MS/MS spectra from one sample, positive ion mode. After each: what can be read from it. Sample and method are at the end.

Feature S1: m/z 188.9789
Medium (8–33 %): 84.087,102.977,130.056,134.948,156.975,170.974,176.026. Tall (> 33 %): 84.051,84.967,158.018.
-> Neutral losses: 3 H2O to 134.948. RT = 0.4 min

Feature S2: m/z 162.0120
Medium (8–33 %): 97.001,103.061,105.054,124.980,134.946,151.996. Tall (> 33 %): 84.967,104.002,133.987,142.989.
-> No confident match or formula. RT = 0.6 min

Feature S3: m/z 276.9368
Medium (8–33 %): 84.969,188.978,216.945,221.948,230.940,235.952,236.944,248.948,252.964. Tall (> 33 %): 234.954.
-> Likely inorganic or metal-containing ion. This scan alone may not settle the call. RT = 1.0 min

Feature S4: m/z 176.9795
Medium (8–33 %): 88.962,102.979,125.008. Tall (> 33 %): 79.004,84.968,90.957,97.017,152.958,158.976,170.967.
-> Neutral losses: C2H2O3 to 102.979, H3PO4 to 79.004. RT = 1.3 min

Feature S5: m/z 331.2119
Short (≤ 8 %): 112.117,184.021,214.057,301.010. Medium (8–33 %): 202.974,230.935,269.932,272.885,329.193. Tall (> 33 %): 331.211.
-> Unassigned. RT = 2.4 min

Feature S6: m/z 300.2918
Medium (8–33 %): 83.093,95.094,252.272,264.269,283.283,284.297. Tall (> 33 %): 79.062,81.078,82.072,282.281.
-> Tentative composition C18H38NO2+. This scan alone may not settle the call. RT = 2.8 min

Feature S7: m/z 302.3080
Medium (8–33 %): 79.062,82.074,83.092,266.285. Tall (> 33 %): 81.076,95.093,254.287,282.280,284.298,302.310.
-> Neutral losses: H2O to 284.298. RT = 2.8 min

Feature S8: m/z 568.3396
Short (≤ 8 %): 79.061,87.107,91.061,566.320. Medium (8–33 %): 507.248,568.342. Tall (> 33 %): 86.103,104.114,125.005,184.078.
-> Tentatively the lipid LPC 22:6 (C30H50NO7P, [M+H]+). Some main peaks are unassigned, so the spectrum may be mixed. RT = 2.9 min

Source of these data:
Instrument: impact
Study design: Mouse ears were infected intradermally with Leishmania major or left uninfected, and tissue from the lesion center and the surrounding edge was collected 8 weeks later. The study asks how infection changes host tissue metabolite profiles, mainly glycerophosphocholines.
Sample: method: organic extract, LC-MS positive; run type: pooled QC
Data set: Leishmania major ear infection Apr 2017
